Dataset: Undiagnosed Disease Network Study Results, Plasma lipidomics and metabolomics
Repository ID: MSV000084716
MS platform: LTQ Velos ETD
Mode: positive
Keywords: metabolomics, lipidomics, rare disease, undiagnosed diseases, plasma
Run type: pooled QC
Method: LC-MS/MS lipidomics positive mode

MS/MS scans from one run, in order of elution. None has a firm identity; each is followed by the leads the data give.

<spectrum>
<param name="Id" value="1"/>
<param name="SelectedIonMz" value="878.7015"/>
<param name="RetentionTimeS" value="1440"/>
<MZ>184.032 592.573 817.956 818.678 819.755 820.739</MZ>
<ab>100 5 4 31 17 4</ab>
<ann>"" "" "" "C50H93NO5P+ (loss of C2H4O2)" "" ""</ann>
</spectrum>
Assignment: Likely the lipid PC O-44:5 (C52H96NO7P, [M+H]+). This scan alone may not settle the call.

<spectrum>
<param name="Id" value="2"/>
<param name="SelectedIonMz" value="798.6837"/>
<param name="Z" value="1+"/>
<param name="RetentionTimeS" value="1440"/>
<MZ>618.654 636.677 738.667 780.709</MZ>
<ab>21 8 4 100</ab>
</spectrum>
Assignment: The ion is C47H92NO8+. This scan alone may not settle the call. Much of the strong signal is not assigned to this ion.

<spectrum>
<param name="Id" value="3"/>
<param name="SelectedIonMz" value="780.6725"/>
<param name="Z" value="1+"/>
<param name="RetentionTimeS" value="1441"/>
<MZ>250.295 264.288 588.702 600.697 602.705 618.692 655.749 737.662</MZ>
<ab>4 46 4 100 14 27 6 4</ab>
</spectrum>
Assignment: The ion is C47H90NO7+. This scan alone may not settle the call. Much of the strong signal is not assigned to this ion.

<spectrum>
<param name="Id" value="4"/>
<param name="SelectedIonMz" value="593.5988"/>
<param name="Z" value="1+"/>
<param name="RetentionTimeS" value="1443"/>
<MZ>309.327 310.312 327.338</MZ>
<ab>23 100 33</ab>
<ann>"C20H41N2+" "C20H40NO+" "C20H43N2O+"</ann>
</spectrum>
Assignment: Likely CCCCCCCCCCCCCCCCCC(=O)NCCNC(=O)CCCCCCCCCCCCCCCCC or a close isomer (C38H76N2O2, [M+H]+).
Ranked candidates for C38H76N2O2 [M+H]+: CCCCCCCCCCCCCCCCCC(=O)NCCNC(=O)CCCCCCCCCCCCCCCCC: 0.75; not listed: 0.25

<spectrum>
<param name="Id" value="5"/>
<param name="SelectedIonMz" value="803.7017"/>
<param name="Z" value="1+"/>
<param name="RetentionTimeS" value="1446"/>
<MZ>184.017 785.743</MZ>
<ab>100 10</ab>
<ann>"C7H7NO3P+" ""</ann>
</spectrum>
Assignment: A weak lead: SM 41:0;O2, C46H95N2O6P, [M+H]+.

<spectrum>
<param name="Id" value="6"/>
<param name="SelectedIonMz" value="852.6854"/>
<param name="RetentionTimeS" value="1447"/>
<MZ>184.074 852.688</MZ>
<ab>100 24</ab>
<ann>"C5H15NO4P+" "precursor"</ann>
</spectrum>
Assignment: C50H95NO7P+; most likely C50H94NO7P as [M+H]+. No structure assigned. Class: Glycerophospholipids.

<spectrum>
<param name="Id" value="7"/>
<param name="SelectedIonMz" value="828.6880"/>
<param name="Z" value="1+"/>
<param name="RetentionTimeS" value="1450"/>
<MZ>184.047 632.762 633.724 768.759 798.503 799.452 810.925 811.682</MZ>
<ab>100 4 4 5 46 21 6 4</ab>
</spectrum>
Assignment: Best ion formula, uncertain: C48H95NO7P+. This scan alone may not settle the call. Much of the strong signal is not assigned to this ion.

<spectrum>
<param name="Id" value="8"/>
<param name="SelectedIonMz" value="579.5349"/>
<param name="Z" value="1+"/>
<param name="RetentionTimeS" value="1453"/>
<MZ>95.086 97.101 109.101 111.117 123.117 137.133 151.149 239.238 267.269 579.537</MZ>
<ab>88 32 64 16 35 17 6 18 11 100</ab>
<ann>"C7H11+" "C7H13+" "C8H13+" "C8H15+" "C9H15+" "C10H17+" "C11H19+" "C16H31O+" "C18H35O+" "precursor"</ann>
</spectrum>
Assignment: Best ion formula, uncertain: C37H71O4+.

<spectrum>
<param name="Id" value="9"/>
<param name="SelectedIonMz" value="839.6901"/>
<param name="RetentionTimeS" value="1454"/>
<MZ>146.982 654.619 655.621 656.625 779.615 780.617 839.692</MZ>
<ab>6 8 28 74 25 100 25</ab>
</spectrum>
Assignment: Best ion formula, uncertain: C47H95N2NaO6P+. What was isolated is the M+2 isotope of that ion.

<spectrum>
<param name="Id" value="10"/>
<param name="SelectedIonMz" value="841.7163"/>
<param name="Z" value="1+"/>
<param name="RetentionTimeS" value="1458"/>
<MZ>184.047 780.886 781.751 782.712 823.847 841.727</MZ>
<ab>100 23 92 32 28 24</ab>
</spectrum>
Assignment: Best ion formula, uncertain: C49H98N2O6P+. This scan alone may not settle the call.

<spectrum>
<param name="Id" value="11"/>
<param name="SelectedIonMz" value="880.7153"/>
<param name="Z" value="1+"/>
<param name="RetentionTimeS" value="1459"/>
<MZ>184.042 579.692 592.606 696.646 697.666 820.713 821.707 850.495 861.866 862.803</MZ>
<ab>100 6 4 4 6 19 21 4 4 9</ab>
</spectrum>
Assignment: The ion is C52H99NO7P+. This scan alone may not settle the call.

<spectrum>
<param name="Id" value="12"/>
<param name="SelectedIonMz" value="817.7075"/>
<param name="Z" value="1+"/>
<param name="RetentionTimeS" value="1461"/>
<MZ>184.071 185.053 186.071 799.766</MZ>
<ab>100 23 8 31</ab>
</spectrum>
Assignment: Best ion formula, uncertain: C47H96N2O6P+. What was isolated is the M+2 isotope of that ion.

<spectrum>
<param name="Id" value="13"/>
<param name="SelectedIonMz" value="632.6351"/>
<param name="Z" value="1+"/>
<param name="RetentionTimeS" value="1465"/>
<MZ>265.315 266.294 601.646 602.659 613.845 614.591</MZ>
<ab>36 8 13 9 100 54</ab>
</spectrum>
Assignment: The ion is C42H82NO2+. This scan alone may not settle the call. Much of the strong signal is not assigned to this ion.

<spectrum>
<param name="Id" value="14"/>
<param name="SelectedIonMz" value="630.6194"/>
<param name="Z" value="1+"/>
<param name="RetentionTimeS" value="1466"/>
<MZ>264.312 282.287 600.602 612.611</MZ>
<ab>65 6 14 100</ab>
<ann>"" "" "" "C42H78NO+ (loss of H2O)"</ann>
</spectrum>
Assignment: Best ion formula, uncertain: C42H80NO2+.

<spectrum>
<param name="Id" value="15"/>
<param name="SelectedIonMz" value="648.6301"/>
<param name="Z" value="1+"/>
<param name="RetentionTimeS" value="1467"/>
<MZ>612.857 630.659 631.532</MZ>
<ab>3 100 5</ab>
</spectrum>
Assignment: Reads as inorganic or metal-containing ion.
